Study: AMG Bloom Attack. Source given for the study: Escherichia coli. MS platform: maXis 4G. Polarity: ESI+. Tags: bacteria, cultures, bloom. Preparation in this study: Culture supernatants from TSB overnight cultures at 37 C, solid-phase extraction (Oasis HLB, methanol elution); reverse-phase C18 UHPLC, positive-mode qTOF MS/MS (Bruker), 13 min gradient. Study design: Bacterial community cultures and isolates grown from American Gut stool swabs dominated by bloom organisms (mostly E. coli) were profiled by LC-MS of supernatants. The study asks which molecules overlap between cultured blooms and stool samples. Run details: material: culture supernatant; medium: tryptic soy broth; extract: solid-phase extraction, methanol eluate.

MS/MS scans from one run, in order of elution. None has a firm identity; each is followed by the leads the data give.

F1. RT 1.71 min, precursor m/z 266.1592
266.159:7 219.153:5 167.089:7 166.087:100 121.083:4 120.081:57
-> Ranked ion formulas (unconfirmed): C11H24NO6+ (score 0.45, explains 64%). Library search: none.

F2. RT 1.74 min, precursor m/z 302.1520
302.152:100[precursor] 256.146:3[C15H18N3O+ (CH2O2 lost)] 205.098:19[C11H13N2O2+ (C5H7NO lost)] 189.075:5 188.072:23[C11H10NO2+ (C5H10N2O lost)] 185.128:3 159.092:6[C10H11N2+ (C6H9NO3 lost)] 158.138:4 157.133:11 146.060:15[C9H8NO+ (C7H12N2O2 lost)] 130.066:7[C9H8N+ (C7H12N2O3 lost)] 116.070:17[C5H10NO2+ (C11H10N2O lost)] 87.102:4 86.094:10
-> Tentatively prolyltryptophan, O=C(O)C(Cc1c[nH]c2ccccc12)NC(=O)C1CCCN1 or a related isomer (C16H19N3O3, [M+H]+).
Structure candidates for C16H19N3O3 [M+H]+, most likely first: prolyltryptophan, O=C(O)C(Cc1c[nH]c2ccccc12)NC(=O)C1CCCN1 0.67 | none of these 0.33

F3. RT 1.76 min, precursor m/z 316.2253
300.173:23 286.166:100 255.115:22 244.165:47[C11H22N3O3+ (C4H8O lost)] 227.175:22[C12H23N2O2+ (C3H7NO2 lost)] 227.120:22 199.181:77[C11H23N2O+ (C4H7NO3 lost)] 199.117:20 173.129:27[C8H17N2O2+ (C7H13NO2 lost)] 153.104:15 147.114:20[C6H15N2O2+ (C9H15NO2 lost)] 120.081:45[C8H10N+ (C7H20N2O4 lost)] 86.096:78[C5H12N+] 84.080:34[C5H10N+]
-> C15H30N3O4+; most likely C15H29N3O4 as [M+H]+. No structure assigned.

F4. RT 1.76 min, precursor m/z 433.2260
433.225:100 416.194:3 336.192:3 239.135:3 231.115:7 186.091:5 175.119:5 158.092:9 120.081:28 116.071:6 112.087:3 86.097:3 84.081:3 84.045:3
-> Small ions: 116.071 C5H10NO2+, 86.097 C5H12N+, 84.081 C5H10N+, 84.045 C4H6NO+. Formula: undetermined. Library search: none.

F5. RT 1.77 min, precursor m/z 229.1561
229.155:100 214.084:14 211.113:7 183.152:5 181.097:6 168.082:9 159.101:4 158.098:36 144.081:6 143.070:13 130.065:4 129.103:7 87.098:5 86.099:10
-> Tentative composition C11H21N2O3+. This scan alone may not settle the call.

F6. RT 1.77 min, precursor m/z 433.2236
433.223:100[precursor] 232.117:2 231.114:7[C13H15N2O2+] 223.110:3 190.097:3[C10H12N3O+] 186.092:3[C12H12NO+] 175.119:4[C6H15N4O2+] 158.092:6[C6H12N3O2+] 120.081:30[C8H10N+] 116.070:5[C5H10NO2+] 112.086:2[C5H10N3+] 86.096:3[C5H12N+] 84.080:3[C5H10N+] 84.044:4[C4H6NO+]
-> Tentative composition C20H29N6O5+. This scan alone may not settle the call.
Structure candidates for C20H28N6O5 [M+H]+, most likely first: PyroGlu-Phe-Arg, NC(N)=NCCCC(NC(=O)C(Cc1ccccc1)NC(=O)C1CCC(=O)N1)C(=O)O 0.24 | none of these 0.76

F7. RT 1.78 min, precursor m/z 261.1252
261.124:100[precursor] 244.168:15 233.130:8[C13H17N2O2+ (CO lost)] 219.111:7[C12H15N2O2+ (C2H2O lost)] 185.127:6 157.133:16 155.080:10[C7H11N2O2+ (C7H6O lost)] 154.075:8 136.077:70[C8H10NO+ (C6H7NO2 lost)] 120.081:33[C8H10N+ (C6H7NO3 lost)] 116.070:25[C5H10NO2+ (C9H7NO lost)] 107.049:28[C7H7O+ (C7H10N2O2 lost)] 98.061:11[C5H8NO+ (C9H9NO2 lost)] 86.097:17[C5H12N+ (C9H5NO3 lost)]
-> Likely cyclo(tyrosyl-prolyl), O=C1NC(Cc2ccc(O)cc2)C(=O)N2CCCC12 or a close isomer (C14H16N2O3, [M+H]+).
Structure candidates for C14H16N2O3 [M+H]+, most likely first: cyclo(tyrosyl-prolyl), O=C1NC(Cc2ccc(O)cc2)C(=O)N2CCCC12 0.86 | O=C1NC2CCCN(C2=O)C1Cc1ccc(O)cc1 0.07 | none of these 0.07

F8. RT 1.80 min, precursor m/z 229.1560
229.156:100[precursor] 214.086:4 211.108:2 188.073:3 183.154:4 181.099:3[C9H13N2O2+ (C2H8O lost)] 168.082:3 158.097:11[C11H12N+ (H9NO3 lost)] 157.088:2 143.072:2[C7H11O3+ (C4H10N2 lost)] 130.061:2 116.072:2[C5H10NO2+ (C6H11NO lost)] 86.097:9[C5H12N+ (C6H9NO3 lost)] 84.080:3[C5H10N+ (C6H11NO3 lost)]
-> C11H21N2O3+; most likely C11H20N2O3 as [M+H]+. No structure assigned. This scan alone may not settle the call.

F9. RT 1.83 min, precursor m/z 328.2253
229.156:7[C11H21N2O3+ (C5H9NO lost)] 214.165:4 213.161:50[C11H21N2O2+ (C5H9NO2 lost)] 186.170:7 185.166:100[C10H21N2O+ (C6H9NO3 lost)] 117.074:5 116.071:96[C5H10NO2+] 86.096:38[C5H12N+]
-> Tentatively Ile-Val-Pro, CCC(C)C(N)C(=O)NC(C(=O)N1CCCC1C(=O)O)C(C)C or a related isomer (C16H29N3O4, [M+H]+).
Structure candidates for C16H29N3O4 [M+H]+, most likely first: Val-Leu-Pro, CC(C)CC(NC(=O)C(N)C(C)C)C(=O)N1CCCC1C(=O)O 0.29 | Val-Ile-Pro, CCC(C)C(NC(=O)C(N)C(C)C)C(=O)N1CCCC1C(=O)O 0.14 | Ile-Val-Pro, CCC(C)C(N)C(=O)NC(C(=O)N1CCCC1C(=O)O)C(C)C 0.06 | Leu-Val-Pro, CC(C)CC(N)C(=O)NC(C(=O)N1CCCC1C(=O)O)C(C)C 0.05 | none of these 0.46

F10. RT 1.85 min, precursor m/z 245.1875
245.186:10[precursor] 217.138:5 132.101:7[C6H14NO2+ (C6H11NO lost)] 130.065:15[C9H8N+ (C3H17NO3 lost)] 120.080:4[C8H10N+ (C4H15NO3 lost)] 87.099:6 86.097:100[C5H12N+ (C7H13NO3 lost)] 84.045:4[C4H6NO+ (C8H19NO2 lost)]
-> Likely H-Ile-Leu-OH, CCC(C)C(N)C(=O)NC(CC(C)C)C(=O)O or a close isomer (C12H24N2O3, [M+H]+). Likely class: Carboxylic acids and derivatives.
Structure candidates for C12H24N2O3 [M+H]+, most likely first: Leucylleucine, CC(C)CC(N)C(=O)NC(CC(C)C)C(=O)O 0.30 | H-Leu-Ile-OH, CCC(C)C(NC(=O)C(N)CC(C)C)C(=O)O 0.08 | H-Ile-Leu-OH, CCC(C)C(N)C(=O)NC(CC(C)C)C(=O)O 0.06 | Isoleucylisoleucine, CCC(C)C(N)C(=O)NC(C(=O)O)C(C)CC 0.04 | none of these 0.52

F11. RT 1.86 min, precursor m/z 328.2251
229.155:7[C11H21N2O3+ (C5H9NO lost)] 213.161:43[C11H21N2O2+ (C5H9NO2 lost)] 186.169:9 185.166:100[C10H21N2O+ (C6H9NO3 lost)] 117.074:5 116.071:90[C5H10NO2+] 86.096:43[C5H12N+]
-> Tentatively Leu-Val-Pro, CC(C)CC(N)C(=O)NC(C(=O)N1CCCC1C(=O)O)C(C)C or a related isomer (C16H29N3O4, [M+H]+).
Structure candidates for C16H29N3O4 [M+H]+, most likely first: Ile-Val-Pro, CCC(C)C(N)C(=O)NC(C(=O)N1CCCC1C(=O)O)C(C)C 0.10 | Val-Ile-Pro, CCC(C)C(NC(=O)C(N)C(C)C)C(=O)N1CCCC1C(=O)O 0.08 | Leu-Val-Pro, CC(C)CC(N)C(=O)NC(C(=O)N1CCCC1C(=O)O)C(C)C 0.06 | Val-Leu-Pro, CC(C)CC(NC(=O)C(N)C(C)C)C(=O)N1CCCC1C(=O)O 0.04 | none of these 0.72

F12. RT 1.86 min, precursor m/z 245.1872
245.189:17 199.183:6 132.103:10[C6H14NO2+ (C6H11NO lost)] 130.065:8[C9H8N+ (C3H17NO3 lost)] 87.100:6 86.097:100[C5H12N+ (C7H13NO3 lost)]
-> Likely H-Ile-Leu-OH, CCC(C)C(N)C(=O)NC(CC(C)C)C(=O)O or a close isomer (C12H24N2O3, [M+H]+). Likely class: Carboxylic acids and derivatives.
Structure candidates for C12H24N2O3 [M+H]+, most likely first: Leucylleucine, CC(C)CC(N)C(=O)NC(CC(C)C)C(=O)O 0.30 | H-Leu-Ile-OH, CCC(C)C(NC(=O)C(N)CC(C)C)C(=O)O 0.08 | H-Ile-Leu-OH, CCC(C)C(N)C(=O)NC(CC(C)C)C(=O)O 0.06 | Isoleucylisoleucine, CCC(C)C(N)C(=O)NC(C(=O)O)C(C)CC 0.04 | none of these 0.52

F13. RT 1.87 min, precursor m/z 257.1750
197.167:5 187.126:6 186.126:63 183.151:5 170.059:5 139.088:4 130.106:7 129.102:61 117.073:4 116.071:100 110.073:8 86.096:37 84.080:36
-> Small ions: 86.096 C5H12N+, 84.080 C5H10N+. Possible markers: 86.096 (leucine or isoleucine immonium), 84.080 (lysine or pipecolate immonium). Formula: undetermined. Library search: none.

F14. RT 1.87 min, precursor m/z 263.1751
245.171:9 244.167:71 185.128:16[C9H17N2O2+ (C6H6 lost)] 171.113:12[C8H15N2O2+ (C7H8 lost)] 157.135:100[C8H17N2O+ (C7H6O lost)] 147.112:23[C6H15N2O2+ (C9H8 lost)] 130.085:15[C6H12NO2+ (C9H11N lost)] 129.103:11[C6H13N2O+ (C9H10O lost)] 121.084:12 120.081:89[C8H10N+ (C7H13NO2 lost)] 117.074:9 116.071:71[C5H10NO2+ (C10H13N lost)] 86.096:85[C5H12N+ (C10H11NO2 lost)] 84.082:16[C5H10N+ (C10H13NO2 lost)]
-> C15H23N2O2+; most likely C15H22N2O2 as [M+H]+. No structure assigned. This scan alone may not settle the call.

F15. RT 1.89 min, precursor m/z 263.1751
245.174:9 244.167:71 226.157:8 171.113:16[C8H15N2O2+ (C7H8 lost)] 157.135:84[C8H17N2O+ (C7H6O lost)] 147.113:29[C6H15N2O2+ (C9H8 lost)] 136.075:9[C8H10NO+ (C7H13NO lost)] 130.087:12[C6H12NO2+ (C9H11N lost)] 129.104:12[C6H13N2O+ (C9H10O lost)] 126.055:7[C6H8NO2+ (C9H15N lost)] 120.081:79[C8H10N+ (C7H13NO2 lost)] 116.070:40[C5H10NO2+ (C10H13N lost)] 86.096:100[C5H12N+ (C10H11NO2 lost)] 84.080:9[C5H10N+ (C10H13NO2 lost)]
-> Tentative composition C15H23N2O2+. This scan alone may not settle the call.

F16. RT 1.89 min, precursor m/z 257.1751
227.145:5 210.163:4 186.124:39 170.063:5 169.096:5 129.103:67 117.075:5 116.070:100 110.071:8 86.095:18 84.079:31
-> Small ions: 86.095 C5H12N+, 84.079 C5H10N+. Possible markers: 86.095 (leucine or isoleucine immonium), 84.079 (lysine or pipecolate immonium). Formula: undetermined. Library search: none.

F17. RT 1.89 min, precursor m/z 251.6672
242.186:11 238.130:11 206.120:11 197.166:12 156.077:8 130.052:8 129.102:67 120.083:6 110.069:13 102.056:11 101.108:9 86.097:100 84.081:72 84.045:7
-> Formula: undetermined. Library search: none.

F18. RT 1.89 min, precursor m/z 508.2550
508.256:100[precursor] 506.267:3 490.242:3[C22H32N7O6+ (H2O lost)] 437.219:3 420.206:3 419.205:16[C19H27N6O5+ (C3H7NO2 lost)] 391.211:10[C18H27N6O4+ (C4H7NO3 lost)] 227.115:18[C9H15N4O3+] 215.140:4[C10H19N2O3+] 136.077:3[C8H10NO+] 129.102:3[C6H13N2O+] 111.076:2 110.071:28[C5H8N3+] 86.096:6[C5H12N+]
-> C22H34N7O7+; most likely C22H33N7O7 as [M+H]+. No structure assigned.
Structure candidates for C22H33N7O7 [M+H]+, most likely first: CCC(C)C(NC(=O)CNC(=O)C1CCC(=O)N1)C(=O)NC(Cc1cnc[nH]1)C(=O)NC(C)C(=O)O (in silico) 0.21 | none of these 0.79

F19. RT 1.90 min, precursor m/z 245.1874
245.187:17[precursor] 217.136:5 132.102:5[C6H14NO2+ (C6H11NO lost)] 130.063:9 120.080:11[C8H10N+ (C4H15NO3 lost)] 87.098:5 86.096:100[C5H12N+ (C7H13NO3 lost)]
-> Likely H-Ile-Leu-OH, CCC(C)C(N)C(=O)NC(CC(C)C)C(=O)O or a close isomer (C12H24N2O3, [M+H]+).
Structure candidates for C12H24N2O3 [M+H]+, most likely first: Leucylleucine, CC(C)CC(N)C(=O)NC(CC(C)C)C(=O)O 0.30 | H-Leu-Ile-OH, CCC(C)C(NC(=O)C(N)CC(C)C)C(=O)O 0.08 | H-Ile-Leu-OH, CCC(C)C(N)C(=O)NC(CC(C)C)C(=O)O 0.06 | Isoleucylisoleucine, CCC(C)C(N)C(=O)NC(C(=O)O)C(C)CC 0.04 | none of these 0.52

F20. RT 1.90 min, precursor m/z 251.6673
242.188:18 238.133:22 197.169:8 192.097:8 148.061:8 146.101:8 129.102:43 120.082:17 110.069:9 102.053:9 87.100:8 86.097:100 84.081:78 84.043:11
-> Formula: undetermined. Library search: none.

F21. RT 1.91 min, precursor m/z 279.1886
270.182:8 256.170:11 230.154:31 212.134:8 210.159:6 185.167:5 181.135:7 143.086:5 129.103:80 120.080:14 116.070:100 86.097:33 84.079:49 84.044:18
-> Small ions: 143.086 C11H11+, 116.070 C5H10NO2+, 86.097 C5H12N+, 84.079 C5H10N+. Possible markers: 86.097 (leucine or isoleucine immonium), 84.079 (lysine or pipecolate immonium). Formula: undetermined. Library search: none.

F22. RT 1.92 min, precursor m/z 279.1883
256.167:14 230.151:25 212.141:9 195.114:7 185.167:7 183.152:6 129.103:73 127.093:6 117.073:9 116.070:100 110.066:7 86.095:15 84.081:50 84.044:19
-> Small ions: 116.070 C5H10NO2+, 84.081 C5H10N+. Possible markers: 84.081 (lysine or pipecolate immonium). Formula: undetermined. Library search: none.

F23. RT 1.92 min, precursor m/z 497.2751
497.276:11[precursor] 268.169:6[C18H22NO+] 240.171:4[C12H22N3O2+] 231.119:11 230.115:100 213.088:5 155.083:17[C7H11N2O2+] 127.086:16[C6H11N2O+]
-> Tentatively CCC(C)C(NC(=O)C1CCCN1C(=O)CN)C(=O)N1CCCC1C(=O)NC(CC(N)=O)C(=O)O or a related isomer (C22H36N6O7, [M+H]+).
Structure candidates for C22H36N6O7 [M+H]+, most likely first: CCC(C)C(NC(=O)C1CCCN1C(=O)CN)C(=O)N1CCCC1C(=O)NC(CC(N)=O)C(=O)O 0.30 | CC(C)CC(NC(=O)C1CCCN1C(=O)CN)C(=O)N1CCCC1C(=O)NC(CC(N)=O)C(=O)O (in silico) 0.10 | none of these 0.60

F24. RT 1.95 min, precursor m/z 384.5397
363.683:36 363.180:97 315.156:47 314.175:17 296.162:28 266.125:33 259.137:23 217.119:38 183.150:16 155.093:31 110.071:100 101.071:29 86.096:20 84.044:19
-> Small ions: 101.071 C4H9N2O+, 86.096 C5H12N+. Possible markers: 86.096 (leucine or isoleucine immonium). Formula: undetermined. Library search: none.

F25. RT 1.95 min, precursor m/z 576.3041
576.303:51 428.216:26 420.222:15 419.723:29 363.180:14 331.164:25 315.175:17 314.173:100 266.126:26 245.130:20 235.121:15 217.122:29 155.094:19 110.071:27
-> Formula: undetermined. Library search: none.

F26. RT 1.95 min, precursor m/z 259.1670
259.166:100[precursor] 241.160:6 214.126:5 155.084:6 147.116:8[C11H15+ (CH8N2O4 lost)] 136.075:11[C8H10NO+ (C4H13NO3 lost)] 130.085:12[C6H12NO2+ (C6H11NO2 lost)] 129.102:49[C6H13N2O+ (C6H10O3 lost)] 120.080:9[C8H10N+ (C4H13NO4 lost)] 107.049:8[C7H7O+ (C5H16N2O3 lost)] 101.108:11[C5H13N2+ (C7H10O4 lost)] 86.094:8 85.066:6[C5H9O+ (C7H14N2O3 lost)] 84.080:86[C5H10N+ (C7H13NO4 lost)]
-> C12H23N2O4+; most likely C12H22N2O4 as [M+H]+. No structure assigned.
Structure candidates for C12H22N2O4 [M+H]+, most likely first: CC(=O)CCCC(=O)NC(CCCCN)C(=O)O (in silico) 0.12 | none of these 0.88

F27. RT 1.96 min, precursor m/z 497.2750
497.277:11[precursor] 268.166:5[C13H22N3O3+] 231.117:10 230.115:100 213.089:4 155.082:21[C7H11N2O2+] 127.087:20[C6H11N2O+] 86.095:4[C5H12N+]
-> Tentatively CCC(C)C(NC(=O)C1CCCN1C(=O)CN)C(=O)N1CCCC1C(=O)NC(CC(N)=O)C(=O)O or a related isomer (C22H36N6O7, [M+H]+).
Structure candidates for C22H36N6O7 [M+H]+, most likely first: CCC(C)C(NC(=O)C1CCCN1C(=O)CN)C(=O)N1CCCC1C(=O)NC(CC(N)=O)C(=O)O 0.30 | CC(C)CC(NC(=O)C1CCCN1C(=O)CN)C(=O)N1CCCC1C(=O)NC(CC(N)=O)C(=O)O (in silico) 0.10 | none of these 0.60

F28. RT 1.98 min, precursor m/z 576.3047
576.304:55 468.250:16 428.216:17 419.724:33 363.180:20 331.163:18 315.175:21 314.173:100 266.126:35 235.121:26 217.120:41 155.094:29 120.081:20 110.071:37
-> Small ions: 120.081 C8H10N+. Possible markers: 120.081 (phenylalanine immonium). Formula: undetermined. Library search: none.

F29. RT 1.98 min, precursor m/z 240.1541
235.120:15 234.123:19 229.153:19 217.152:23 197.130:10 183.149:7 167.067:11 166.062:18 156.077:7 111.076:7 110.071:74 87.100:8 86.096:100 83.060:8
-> Small ions: 86.096 C5H12N+. Possible markers: 86.096 (leucine or isoleucine immonium). Formula: undetermined. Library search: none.
